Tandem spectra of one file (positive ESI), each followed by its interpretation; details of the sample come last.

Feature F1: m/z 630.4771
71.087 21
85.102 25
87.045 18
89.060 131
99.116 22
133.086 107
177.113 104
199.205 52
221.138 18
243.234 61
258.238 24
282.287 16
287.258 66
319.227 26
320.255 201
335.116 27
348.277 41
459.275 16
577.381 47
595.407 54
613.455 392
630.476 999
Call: Tentative composition C31H68NO11+. This spectrum alone may not be enough to confirm it. Retention 452 s.
Peak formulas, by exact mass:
- 71.087 = C5H11+
- 85.102 = C6H13+
- 87.045 = C4H7O2+
- 89.060 = C4H9O2+
- 133.086 = C6H13O3+
- 177.113 = C8H17O4+
- 199.205 = C13H27O+
- 221.138 = C10H21O5+
- 243.234 = C15H31O2+
- 287.258 = C17H35O3+
- 319.227 = C20H31O3+
- 613.455 = C31H65O11+ loss of NH3
- 630.476 = C31H68NO11+ precursor
Ranked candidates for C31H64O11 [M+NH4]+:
- 24% CCCCCCCCCCCOCCOCCOCCOCCOCCOCCOCCOCCOCCOCCO
- 76% none of these

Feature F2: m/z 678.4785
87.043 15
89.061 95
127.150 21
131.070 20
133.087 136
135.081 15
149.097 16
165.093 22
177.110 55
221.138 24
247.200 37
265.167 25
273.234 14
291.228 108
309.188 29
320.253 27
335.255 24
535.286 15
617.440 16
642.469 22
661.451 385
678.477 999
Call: Tentative composition C35H68NO11+. Retention 452 s.
Peak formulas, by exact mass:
- 89.061 = C4H9O2+
- 131.070 = C6H11O3+
- 133.087 = C6H13O3+
- 149.097 = C10H13O+
- 165.093 = C10H13O2+
- 221.138 = C10H21O5+
- 265.167 = C12H25O6+
- 309.188 = C21H25O2+
- 661.451 = C35H65O11+ loss of NH3
- 678.477 = C35H68NO11+ precursor
Ranked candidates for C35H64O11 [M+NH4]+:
- 43% CCCCCCCCCc1ccc(OCCOCCOCCOCCOCCOCCOCCOCCOCCOCCO)cc1
- 57% none of these

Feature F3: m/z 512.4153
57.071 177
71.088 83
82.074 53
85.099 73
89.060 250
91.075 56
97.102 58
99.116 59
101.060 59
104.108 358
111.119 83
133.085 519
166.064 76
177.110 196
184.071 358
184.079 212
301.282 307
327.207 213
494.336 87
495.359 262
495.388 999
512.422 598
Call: Losses from the precursor: NH3 to 495.388. By mass alone: 104.108 C5H14NO+, 99.116 C7H15+, 97.102 C7H13+, 91.075 C4H11O2+, 89.060 C4H9O2+, 57.071 C4H9+. Often a marker: 104.108 (choline), 89.060 (polyethylene glycol unit); isomers are possible. Formula: undetermined. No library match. Retention 453 s.

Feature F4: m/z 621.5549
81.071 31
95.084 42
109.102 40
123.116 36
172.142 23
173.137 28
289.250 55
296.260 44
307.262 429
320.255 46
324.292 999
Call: Tentative composition C38H73N2O4+. Retention 453 s.
Peak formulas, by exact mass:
- 109.102 = C8H13+
- 289.250 = C15H33N2O3+
- 296.260 = C18H34NO2+
- 324.292 = C20H38NO2+

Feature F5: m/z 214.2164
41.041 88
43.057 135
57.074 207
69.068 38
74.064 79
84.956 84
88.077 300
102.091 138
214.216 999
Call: [M+H]+ of C13H27NO; a weak lead is Tridecanamide, CCCCCCCCCCCCC(N)=O or something close to it. Retention 453 s.

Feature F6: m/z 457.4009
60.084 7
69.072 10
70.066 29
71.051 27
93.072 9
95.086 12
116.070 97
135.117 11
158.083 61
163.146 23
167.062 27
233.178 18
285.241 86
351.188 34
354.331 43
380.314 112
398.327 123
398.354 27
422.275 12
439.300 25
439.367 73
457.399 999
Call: Losses from the precursor: C3H9N to 398.327. By mass alone: 116.070 C5H10NO2+, 70.066 C4H8N+. Often a marker: 70.066 (proline immonium); isomers are possible. Formula candidates: C26H53N2O4+ (69% of fragment height). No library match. Retention 453 s.

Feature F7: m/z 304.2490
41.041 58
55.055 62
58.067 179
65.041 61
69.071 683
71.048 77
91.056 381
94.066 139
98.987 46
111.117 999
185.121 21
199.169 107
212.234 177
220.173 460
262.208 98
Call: [M+NH4]+ of C16H30O4; best candidate, uncertain: 2,2,4-Trimethyl-1,3-pentadienol diisobutyrate, CC(C)C(=O)OCC(C)(C)C(OC(=O)C(C)C)C(C)C. Another ion of the same compound would help confirm this. Retention 454 s.
Peak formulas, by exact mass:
- 55.055 = C4H7+
- 69.071 = C5H9+
- 71.048 = C4H7O+
- 111.117 = C8H15+ loss of C8H19NO4
- 199.169 = C12H23O2+ loss of C4H11NO2

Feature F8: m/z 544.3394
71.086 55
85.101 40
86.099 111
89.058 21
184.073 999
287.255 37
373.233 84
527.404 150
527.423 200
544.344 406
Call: Tentatively the lipid LPC 20:4 (C28H50NO7P, [M+H]+). Retention 454 s.
Peak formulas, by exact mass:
- 71.086 = C5H11+
- 85.101 = C6H13+
- 184.073 = C5H15NO4P+
- 373.233 = C16H38O7P+ loss of C12H13N
- 544.344 = C28H51NO7P+ precursor

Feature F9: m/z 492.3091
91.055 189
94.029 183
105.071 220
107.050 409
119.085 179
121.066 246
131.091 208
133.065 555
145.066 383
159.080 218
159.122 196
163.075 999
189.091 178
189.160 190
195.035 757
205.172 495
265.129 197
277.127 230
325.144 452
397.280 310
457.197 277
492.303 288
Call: Tentative composition C31H42NO4+. Retention 455 s.
Peak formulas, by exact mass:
- 91.055 = C7H7+
- 94.029 = C5H4NO+
- 105.071 = C8H9+
- 107.050 = C7H7O+
- 119.085 = C9H11+
- 121.066 = C8H9O+
- 133.065 = C9H9O+
- 145.066 = C10H9O+
- 159.080 = C11H11O+
- 163.075 = C10H11O2+
- 189.091 = C12H13O2+
- 325.144 = C20H21O4+ loss of C11H21N

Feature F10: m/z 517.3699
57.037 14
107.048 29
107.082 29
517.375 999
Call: [M+Na]+ of C26H54O8; a weak lead is Dodecylheptaglycol, CCCCCCCCCCCCOCCOCCOCCOCCOCCOCCOCCO or something close to it. Likely class: Organooxygen compounds. Another ion of the same compound would help confirm this. Retention 455 s.

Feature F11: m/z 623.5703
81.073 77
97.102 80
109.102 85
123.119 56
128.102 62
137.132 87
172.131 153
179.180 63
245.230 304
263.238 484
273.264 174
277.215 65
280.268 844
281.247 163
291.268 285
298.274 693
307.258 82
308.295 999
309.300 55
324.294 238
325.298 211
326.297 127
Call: By mass alone: 109.102 C8H13+, 97.102 C7H13+. Formula: undetermined. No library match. Retention 455 s.

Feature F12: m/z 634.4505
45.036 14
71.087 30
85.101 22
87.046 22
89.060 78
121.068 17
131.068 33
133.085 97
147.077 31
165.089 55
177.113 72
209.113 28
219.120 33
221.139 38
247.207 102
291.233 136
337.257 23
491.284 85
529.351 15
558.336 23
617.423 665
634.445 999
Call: Losses from the precursor: NH3 to 617.423. By mass alone: 89.060 C4H9O2+. Formula: undetermined. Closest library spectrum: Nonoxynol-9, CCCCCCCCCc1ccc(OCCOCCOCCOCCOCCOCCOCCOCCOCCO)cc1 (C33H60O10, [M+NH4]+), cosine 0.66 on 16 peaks; too weak to name it. Retention 455 s.

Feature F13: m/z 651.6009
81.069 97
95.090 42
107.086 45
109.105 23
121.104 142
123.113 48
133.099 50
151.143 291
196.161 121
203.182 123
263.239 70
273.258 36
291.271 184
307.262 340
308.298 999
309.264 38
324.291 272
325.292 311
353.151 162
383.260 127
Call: Tentative composition C40H79N2O4+. A better scan would help confirm this. Retention 455 s.
Peak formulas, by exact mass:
- 81.069 = C6H9+
- 107.086 = C8H11+
- 263.239 = C18H31O+
- 291.271 = C20H35O+
- 308.298 = C20H38NO+
- 324.291 = C20H38NO2+
- 325.292 = C24H37+

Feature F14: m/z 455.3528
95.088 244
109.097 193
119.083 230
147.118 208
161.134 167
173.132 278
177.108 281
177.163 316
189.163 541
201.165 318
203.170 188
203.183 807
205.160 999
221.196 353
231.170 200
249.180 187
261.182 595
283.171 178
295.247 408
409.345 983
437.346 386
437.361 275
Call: The ion is C30H47O3+. Retention 455 s.

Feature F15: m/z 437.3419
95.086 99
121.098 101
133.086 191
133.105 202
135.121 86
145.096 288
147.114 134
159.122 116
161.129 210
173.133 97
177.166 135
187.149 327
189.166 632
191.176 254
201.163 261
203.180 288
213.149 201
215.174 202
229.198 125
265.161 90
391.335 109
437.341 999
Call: The ion is C30H45O2+. Retention 456 s.

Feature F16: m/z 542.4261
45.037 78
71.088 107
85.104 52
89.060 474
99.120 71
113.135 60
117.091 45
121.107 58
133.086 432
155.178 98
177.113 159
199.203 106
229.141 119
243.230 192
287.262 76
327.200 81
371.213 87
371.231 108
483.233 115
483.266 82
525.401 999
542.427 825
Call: C27H60NO9+; most likely C27H56O9 as [M+NH4]+. No structure assigned. Likely class: Organooxygen compounds. A better scan would help confirm this. Retention 456 s.
Peak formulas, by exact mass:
- 89.060 = C4H9O2+
- 117.091 = C6H13O2+
- 133.086 = C6H13O3+
- 177.113 = C8H17O4+
- 243.230 = C15H31O2+
- 327.200 = C14H31O8+
- 371.231 = C16H35O9+ loss of C11H25N
- 525.401 = C27H57O9+ loss of NH3
- 542.427 = C27H60NO9+ precursor
Ranked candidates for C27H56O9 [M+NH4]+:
- 45% CCCCCCCCCCCOCCOCCOCCOCCOCCOCCOCCOCCO
- 55% none of these

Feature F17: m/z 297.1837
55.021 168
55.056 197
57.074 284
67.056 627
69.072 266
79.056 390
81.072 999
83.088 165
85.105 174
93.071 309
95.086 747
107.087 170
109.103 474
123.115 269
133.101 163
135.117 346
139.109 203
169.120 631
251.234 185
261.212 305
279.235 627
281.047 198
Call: Tentative composition C20H25O2+. This spectrum alone may not be enough to confirm it. Some main peaks are unassigned, so the spectrum may be mixed. Retention 456 s.

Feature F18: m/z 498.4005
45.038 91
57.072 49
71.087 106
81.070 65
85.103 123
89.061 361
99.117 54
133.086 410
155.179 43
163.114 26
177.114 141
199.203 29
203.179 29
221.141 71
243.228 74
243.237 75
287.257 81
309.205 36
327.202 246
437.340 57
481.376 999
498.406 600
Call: Losses from the precursor: NH3 to 481.376. By mass alone: 99.117 C7H15+, 89.061 C4H9O2+, 85.103 C6H13+, 81.070 C6H9+, 71.087 C5H11+. Often a marker: 89.061 (polyethylene glycol unit); isomers are possible. Formula: undetermined. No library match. Retention 457 s.

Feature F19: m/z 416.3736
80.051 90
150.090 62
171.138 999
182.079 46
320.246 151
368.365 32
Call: Formula candidates: C24H50NO4+ (75% of fragment height). Assuming C24H50NO4+: main product ions: 171.138 C10H19O2+, 80.051 C5H6N+. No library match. Retention 458 s.

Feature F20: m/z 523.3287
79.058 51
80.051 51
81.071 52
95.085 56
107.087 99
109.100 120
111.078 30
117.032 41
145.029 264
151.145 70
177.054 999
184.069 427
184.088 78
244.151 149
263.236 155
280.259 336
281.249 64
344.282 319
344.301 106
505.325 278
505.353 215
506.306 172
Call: The ion is C29H47O8+. A better scan would help confirm this. Retention 458 s.

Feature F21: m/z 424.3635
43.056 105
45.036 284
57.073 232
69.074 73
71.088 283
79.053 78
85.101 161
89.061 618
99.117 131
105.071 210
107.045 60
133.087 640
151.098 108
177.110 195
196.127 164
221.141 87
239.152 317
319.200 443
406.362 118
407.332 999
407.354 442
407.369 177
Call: The ion is C22H50NO6+. A better scan would help confirm this. Retention 458 s.

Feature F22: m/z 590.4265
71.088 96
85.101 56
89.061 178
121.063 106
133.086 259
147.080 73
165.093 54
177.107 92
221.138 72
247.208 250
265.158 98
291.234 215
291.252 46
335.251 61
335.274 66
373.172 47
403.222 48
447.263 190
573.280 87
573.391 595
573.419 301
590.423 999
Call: The ion is C31H60NO9+. Retention 458 s.

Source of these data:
Source given for the study: unidentified soil organisms
MS platform: TripleTOF 5600
Run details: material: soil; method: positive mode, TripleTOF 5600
Dataset: Nitrogen deposition soil samples
Tags: untargeted soil metabolomics
